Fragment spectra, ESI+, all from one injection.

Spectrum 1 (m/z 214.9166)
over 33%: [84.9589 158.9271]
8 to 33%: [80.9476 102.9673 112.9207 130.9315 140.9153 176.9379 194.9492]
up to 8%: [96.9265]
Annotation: Likely inorganic or metal-containing ion. Retention 0.2 min.

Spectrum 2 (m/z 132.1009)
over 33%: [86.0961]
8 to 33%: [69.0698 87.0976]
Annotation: Ion C6H14NO2+, likely [M+H]+ of C6H13NO2; structure open. Likely class: Carboxylic acids and derivatives. Retention 0.4 min.
Ranked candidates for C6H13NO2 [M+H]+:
  Isoleucine, CCC(C)C(N)C(=O)O (18%)
  Leucine, CC(C)CC(N)C(=O)O (8%)
  Norleucine, CCCCC(N)C(=O)O (5%)
  something else (69%)
Peak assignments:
  m/z 86.0961 C5H12N+ loss of CH2O2
  m/z 69.0698 C5H9+ loss of CH5NO2

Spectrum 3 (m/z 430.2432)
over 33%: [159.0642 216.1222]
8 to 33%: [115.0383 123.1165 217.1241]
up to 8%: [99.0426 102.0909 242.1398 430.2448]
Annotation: [M+H]+ of C21H35NO8, probably COC(=O)CCC(=O)OCCN1C(C)(C)CC(OC(=O)CCC(=O)OC)CC1(C)C. Likely class: Carboxylic acids and derivatives. Retention 4.0 min.
Ranked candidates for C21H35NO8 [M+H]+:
  COC(=O)CCC(=O)OCCN1C(C)(C)CC(OC(=O)CCC(=O)OC)CC1(C)C (78%)
  something else (22%)
Peak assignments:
  m/z 430.2448 precursor
  m/z 216.1222 C10H18NO4+
  m/z 159.0642 C7H11O4+ from *CCOC(=O)CCC(=O)OC
  m/z 123.1165 C9H15+
  m/z 115.0383 C5H7O3+ from *C(=O)CCC(=O)OC
  m/z 102.0909 C5H12NO+
  m/z 99.0426 C5H7O2+

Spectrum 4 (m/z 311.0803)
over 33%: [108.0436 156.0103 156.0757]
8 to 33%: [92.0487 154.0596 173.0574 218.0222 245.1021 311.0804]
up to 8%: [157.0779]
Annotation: [M+H]+ of C12H14N4O4S, probably Sulfadimethoxine, COc1cc(NS(=O)(=O)c2ccc(N)cc2)nc(OC)n1. Likely class: Benzene and substituted derivatives. Retention 4.5 min.
Ranked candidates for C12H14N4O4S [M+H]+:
  Sulfadimethoxine, COc1cc(NS(=O)(=O)c2ccc(N)cc2)nc(OC)n1 (79%)
  sulphamoprine, COc1cc(OC)nc(NS(=O)(=O)c2ccc(N)cc2)n1 (9%)
  Sulfadoxine, COc1ncnc(NS(=O)(=O)c2ccc(N)cc2)c1OC (5%)
  something else (7%)
Peak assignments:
  m/z 311.0804 precursor
  m/z 245.1021 C12H13N4O2+ loss of H2O2S
  m/z 218.0222 C6H8N3O4S+ from *S(=O)(=O)Nc1cc(OC)nc(OC)n1
  m/z 156.0757 C6H10N3O2+ from *Nc1cc(OC)nc(OC)n1
  m/z 156.0103 C6H6NO2S+ from *S(=O)(=O)c1ccc(N)cc1
  m/z 154.0596 C6H8N3O2+ from *Nc1cc(OC)nc(OC)n1
  m/z 108.0436 C6H6NO+
  m/z 92.0487 C6H6N+ from *c1ccc(N)cc1

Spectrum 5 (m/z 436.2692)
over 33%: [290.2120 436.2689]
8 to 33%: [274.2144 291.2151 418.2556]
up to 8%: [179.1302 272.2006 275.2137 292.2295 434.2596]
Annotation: Losses from the precursor: H2O to 418.2556, C6H10O4 to 290.2120, C6H10O5 to 274.2144. Retention 4.9 min.

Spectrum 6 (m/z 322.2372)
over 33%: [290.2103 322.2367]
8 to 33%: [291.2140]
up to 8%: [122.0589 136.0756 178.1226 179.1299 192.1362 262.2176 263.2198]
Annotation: [M+H]+ of C19H31NO3; a weak lead is methyl 12-(5-hydroxy-6-methyl-2-pyridinyl)dodecanoate, COC(=O)CCCCCCCCCCCc1ccc(O)c(C)n1 or something close to it. Retention 5.3 min.
Ranked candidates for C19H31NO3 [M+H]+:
  methyl 12-(5-hydroxy-6-methyl-2-pyridinyl)dodecanoate, COC(=O)CCCCCCCCCCCc1ccc(O)c(C)n1 (27%)
  something else (73%)
Peak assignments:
  m/z 322.2367 precursor
  m/z 290.2103 C18H28NO2+ loss of CH4O
  m/z 192.1362 C12H18NO+
  m/z 179.1299 C11H17NO+•
  m/z 178.1226 C11H16NO+
  m/z 136.0756 C8H10NO+
  m/z 122.0589 C7H8NO+

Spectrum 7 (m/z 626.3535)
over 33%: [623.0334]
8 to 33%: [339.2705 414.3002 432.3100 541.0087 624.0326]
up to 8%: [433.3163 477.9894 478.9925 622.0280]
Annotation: Ion C32H52NO11+, likely [M+H]+ of C32H51NO11; structure open. Some main peaks are unassigned, so the spectrum may be mixed. Retention 5.4 min.

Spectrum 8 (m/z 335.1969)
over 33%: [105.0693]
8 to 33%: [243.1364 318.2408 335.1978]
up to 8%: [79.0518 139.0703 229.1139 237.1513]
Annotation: Small ions: 105.0693 C8H9+. Tentative formulas, best first: C18H27N2O4+, score 0.13. Retention 5.5 min.

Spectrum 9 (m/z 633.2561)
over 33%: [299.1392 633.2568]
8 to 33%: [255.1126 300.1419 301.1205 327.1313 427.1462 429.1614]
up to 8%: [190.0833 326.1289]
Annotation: Tentative composition C33H37N4O9+. Retention 5.8 min.
Peak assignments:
  m/z 633.2568 precursor
  m/z 427.1462 C22H23N2O7+
  m/z 327.1313 C18H19N2O4+
  m/z 255.1126 C15H15N2O2+

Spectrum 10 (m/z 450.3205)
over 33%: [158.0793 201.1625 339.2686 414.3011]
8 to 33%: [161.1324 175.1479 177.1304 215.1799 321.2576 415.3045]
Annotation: Ion formula C26H44NO5+; adduct and structure open. Likely class: Steroids and steroid derivatives. Retention 5.8 min.
Peak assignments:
  m/z 321.2576 C24H33+
  m/z 201.1625 C15H21+
  m/z 175.1479 C13H19+
  m/z 161.1324 C12H17+
  m/z 158.0793 C7H12NO3+

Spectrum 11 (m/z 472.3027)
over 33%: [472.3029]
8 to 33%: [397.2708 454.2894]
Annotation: Tentatively glycodeoxycholic acid, CC(CCC(=O)NCC(=O)O)C1CCC2C3CCC4CC(O)CCC4(C)C3CC(O)C12C (C26H43NO5, [M+Na]+). Likely class: Steroids and steroid derivatives. Retention 5.9 min.
Ranked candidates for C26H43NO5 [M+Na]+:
  glycodeoxycholic acid, CC(CCC(=O)NCC(=O)O)C1CCC2C3CCC4CC(O)CCC4(C)C3CC(O)C12C (53%)
  CC(CCC(=O)NCC(=O)O)C1CCC2C3C(O)CC4CCCCC4(C)C3CC(O)C12C (in silico) (6%)
  Glycohyodeoxycholic acid, CC(CCC(=O)NCC(=O)O)C1CCC2C3CC(O)C4CC(O)CCC4(C)C3CCC12C (4%)
  something else (37%)
Peak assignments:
  m/z 472.3029 precursor
  m/z 454.2894 C26H41NNaO4+ loss of H2O

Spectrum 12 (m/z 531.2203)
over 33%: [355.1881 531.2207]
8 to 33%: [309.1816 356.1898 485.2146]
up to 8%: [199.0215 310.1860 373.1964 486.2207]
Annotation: Ion C26H36NaO10+, likely [M+Na]+ of C26H36O10; structure open. Retention 6.0 min.
Peak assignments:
  m/z 531.2207 precursor
  m/z 485.2146 C25H34NaO8+ loss of CH2O2
  m/z 199.0215 C8H7O6+

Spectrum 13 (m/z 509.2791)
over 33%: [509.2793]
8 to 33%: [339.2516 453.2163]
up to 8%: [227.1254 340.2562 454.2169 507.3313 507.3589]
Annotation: Tentative composition C29H43NaO4P+. Another ion of the same compound would help confirm this. Retention 8.3 min.

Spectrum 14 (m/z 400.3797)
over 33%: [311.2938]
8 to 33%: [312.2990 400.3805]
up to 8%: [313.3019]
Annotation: Tentative composition C24H50NO3+. Retention 8.3 min.
Ranked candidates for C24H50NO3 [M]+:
  2-hydroxyethyl-dimethyl-(2-octadecanoyloxyethyl)azanium, CCCCCCCCCCCCCCCCCC(=O)OCC[N+](C)(C)CCO (45%)
  something else (55%)
Peak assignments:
  m/z 311.2938 C20H39O2+ loss of C4H11NO

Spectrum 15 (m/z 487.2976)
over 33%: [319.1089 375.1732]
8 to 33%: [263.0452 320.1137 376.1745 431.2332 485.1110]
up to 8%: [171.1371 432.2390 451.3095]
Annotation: Tentative composition C29H44O4P+. Retention 8.3 min.

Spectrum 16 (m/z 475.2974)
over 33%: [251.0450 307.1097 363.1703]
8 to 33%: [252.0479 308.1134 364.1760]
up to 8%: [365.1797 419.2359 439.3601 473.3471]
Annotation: Ion C28H44O4P+, likely [M+H]+ of C28H43O4P; structure open. Retention 8.5 min.

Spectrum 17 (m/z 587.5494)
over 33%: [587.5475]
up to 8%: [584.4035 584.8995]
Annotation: Tentative composition C36H72N2NaO2+. Another ion of the same compound would help confirm this. Retention 8.7 min.

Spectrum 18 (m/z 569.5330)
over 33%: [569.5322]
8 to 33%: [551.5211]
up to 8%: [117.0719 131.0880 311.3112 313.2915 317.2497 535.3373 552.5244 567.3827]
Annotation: Losses from the precursor: H2O to 551.5211. Retention 8.9 min.

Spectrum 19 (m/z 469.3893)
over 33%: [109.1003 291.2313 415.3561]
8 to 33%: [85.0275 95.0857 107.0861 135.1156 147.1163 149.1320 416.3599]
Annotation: Tentative composition C28H53O5+. This scan alone may not settle the call. Retention 9.0 min.
Peak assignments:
  m/z 415.3561 C28H47O2+ loss of 3 H2O
  m/z 149.1320 C11H17+
  m/z 147.1163 C11H15+
  m/z 135.1156 C10H15+
  m/z 109.1003 C8H13+
  m/z 95.0857 C7H11+
  m/z 85.0275 C4H5O2+

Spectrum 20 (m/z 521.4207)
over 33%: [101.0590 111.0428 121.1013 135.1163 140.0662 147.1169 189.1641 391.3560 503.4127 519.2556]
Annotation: Tentative composition C32H57O5+. Retention 9.0 min.

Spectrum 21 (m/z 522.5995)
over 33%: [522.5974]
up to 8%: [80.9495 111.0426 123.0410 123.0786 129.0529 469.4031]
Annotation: Tentative composition C36H76N+. This scan alone may not settle the call. Retention 9.2 min.

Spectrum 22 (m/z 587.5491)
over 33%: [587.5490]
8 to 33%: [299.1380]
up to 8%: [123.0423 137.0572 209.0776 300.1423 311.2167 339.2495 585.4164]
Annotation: Ion formula C36H72N2NaO2+; adduct and structure open. Another ion of the same compound would help confirm this. Retention 9.5 min.

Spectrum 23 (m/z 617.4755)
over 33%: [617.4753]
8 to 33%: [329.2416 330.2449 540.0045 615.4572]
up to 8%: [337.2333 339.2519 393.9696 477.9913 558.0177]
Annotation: Tentative composition C36H66NaO6+. This scan alone may not settle the call. Retention 9.6 min.

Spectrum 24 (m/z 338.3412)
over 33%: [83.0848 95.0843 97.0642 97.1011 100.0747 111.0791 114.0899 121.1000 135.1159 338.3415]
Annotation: Ion C22H44NO+, likely [M+H]+ of C22H43NO; structure open. Likely class: Fatty Acyls. Retention 9.8 min.
Peak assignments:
  m/z 338.3415 precursor
  m/z 135.1159 C10H15+
  m/z 121.1000 C9H13+
  m/z 114.0899 C6H12NO+
  m/z 111.0791 C7H11O+
  m/z 100.0747 C5H10NO+
  m/z 97.1011 C7H13+
  m/z 97.0642 C6H9O+
  m/z 95.0843 C7H11+
  m/z 83.0848 C6H11+

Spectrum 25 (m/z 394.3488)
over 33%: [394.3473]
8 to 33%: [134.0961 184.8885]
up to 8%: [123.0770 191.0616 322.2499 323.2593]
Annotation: Tentatively DODPA, CC(C)(C)CC(C)(C)c1ccc(Nc2ccc(C(C)(C)CC(C)(C)C)cc2)cc1 (C28H43N, [M+H]+). Likely class: Benzene and substituted derivatives. Retention 10.5 min.
Ranked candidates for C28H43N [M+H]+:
  DODPA, CC(C)(C)CC(C)(C)c1ccc(Nc2ccc(C(C)(C)CC(C)(C)C)cc2)cc1 (54%)
  CCCCCC(C)(C)c1ccc(Nc2ccc(C(C)(C)CCCCC)cc2)cc1 (10%)
  CCCC(C)C(C)(C)c1ccc(Nc2ccc(C(C)(C)C(C)CCC)cc2)cc1 (4%)
  CCC(C)(C)C(C)(C)c1ccc(Nc2ccc(C(C)(C)C(C)(C)CC)cc2)cc1 (3%)
  something else (29%)
Peak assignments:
  m/z 394.3473 precursor
  m/z 323.2593 C23H33N+•
  m/z 322.2499 C23H32N+ loss of C5H12
  m/z 134.0961 C9H12N+

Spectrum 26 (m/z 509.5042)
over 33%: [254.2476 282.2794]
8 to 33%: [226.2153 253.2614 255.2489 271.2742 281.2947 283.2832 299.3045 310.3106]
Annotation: [M+H]+ of C32H64N2O2; a weak lead is N-[2-(tetradecanoylamino)ethyl]hexadecanamide, CCCCCCCCCCCCCCCC(=O)NCCNC(=O)CCCCCCCCCCCCC or something close to it. Likely class: Fatty Acyls. Retention 11.2 min.
Ranked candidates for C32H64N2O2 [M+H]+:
  N-[2-(tetradecanoylamino)ethyl]hexadecanamide, CCCCCCCCCCCCCCCC(=O)NCCNC(=O)CCCCCCCCCCCCC (50%)
  something else (50%)
Peak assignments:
  m/z 299.3045 C18H39N2O+
  m/z 281.2947 C18H37N2+
  m/z 271.2742 C16H35N2O+
  m/z 254.2476 C16H32NO+
  m/z 253.2614 C16H33N2+
  m/z 226.2153 C14H28NO+

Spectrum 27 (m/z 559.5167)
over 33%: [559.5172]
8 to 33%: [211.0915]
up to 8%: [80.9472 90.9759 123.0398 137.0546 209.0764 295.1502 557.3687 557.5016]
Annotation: Tentative composition C34H68N2NaO2+. Another ion of the same compound would help confirm this. Retention 11.8 min.

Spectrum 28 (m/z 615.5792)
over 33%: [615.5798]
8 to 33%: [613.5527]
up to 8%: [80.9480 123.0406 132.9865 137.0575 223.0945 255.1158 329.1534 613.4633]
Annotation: Tentative composition C38H76N2NaO2+. Another ion of the same compound would help confirm this. Retention 11.8 min.

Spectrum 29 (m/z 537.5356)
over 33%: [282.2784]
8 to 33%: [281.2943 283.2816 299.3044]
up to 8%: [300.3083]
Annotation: [M+H]+ of C34H68N2O2; a weak lead is N-[2-(hexadecanoylamino)ethyl]hexadecanamide, CCCCCCCCCCCCCCCC(=O)NCCNC(=O)CCCCCCCCCCCCCCC or something close to it. Likely class: Fatty Acyls. Retention 12.0 min.
Ranked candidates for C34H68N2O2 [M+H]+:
  N-[2-(hexadecanoylamino)ethyl]hexadecanamide, CCCCCCCCCCCCCCCC(=O)NCCNC(=O)CCCCCCCCCCCCCCC (68%)
  something else (32%)
Peak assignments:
  m/z 299.3044 C18H39N2O+
  m/z 282.2784 C18H36NO+
  m/z 281.2943 C18H37N2+

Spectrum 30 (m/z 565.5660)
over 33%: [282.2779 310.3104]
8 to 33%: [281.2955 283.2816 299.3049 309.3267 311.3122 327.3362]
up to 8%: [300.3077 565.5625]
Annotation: [M+H]+ of C36H72N2O2; a weak lead is N-[2-(hexadecanoylamino)ethyl]octadecanamide, CCCCCCCCCCCCCCCCCC(=O)NCCNC(=O)CCCCCCCCCCCCCCC or something close to it. This scan alone may not settle the call. Retention 13.1 min.
Ranked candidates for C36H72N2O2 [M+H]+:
  N-[2-(hexadecanoylamino)ethyl]octadecanamide, CCCCCCCCCCCCCCCCCC(=O)NCCNC(=O)CCCCCCCCCCCCCCC (58%)
  something else (42%)
Peak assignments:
  m/z 565.5625 precursor
  m/z 327.3362 C20H43N2O+
  m/z 310.3104 C20H40NO+
  m/z 299.3049 C18H39N2O+
  m/z 282.2779 C18H36NO+

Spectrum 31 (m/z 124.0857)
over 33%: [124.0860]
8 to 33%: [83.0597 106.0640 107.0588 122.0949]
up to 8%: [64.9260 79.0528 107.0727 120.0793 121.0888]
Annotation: Ion formula C6H10N3+; adduct and structure open. Retention 13.1 min.

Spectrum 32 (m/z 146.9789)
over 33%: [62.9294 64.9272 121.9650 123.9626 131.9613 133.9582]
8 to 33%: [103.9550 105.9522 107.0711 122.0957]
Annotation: Likely inorganic or metal-containing ion. Retention 13.1 min.

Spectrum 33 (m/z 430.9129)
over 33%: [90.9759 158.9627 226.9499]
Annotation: Likely inorganic or metal-containing ion. Retention 13.2 min.

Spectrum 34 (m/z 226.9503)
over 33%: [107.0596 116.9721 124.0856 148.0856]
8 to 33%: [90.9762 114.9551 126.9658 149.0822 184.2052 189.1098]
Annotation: Likely inorganic or metal-containing ion. This scan alone may not settle the call. Retention 13.2 min.

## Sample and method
Species: Homo sapiens
Mass spectrometer: maXis
Preparation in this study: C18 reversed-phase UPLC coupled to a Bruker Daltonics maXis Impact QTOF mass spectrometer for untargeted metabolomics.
Method: C18 RP-UPLC, Bruker maXis Impact
Data set: ONR Fecal match - ONR Plasma match
Tags: human feces, human plasma
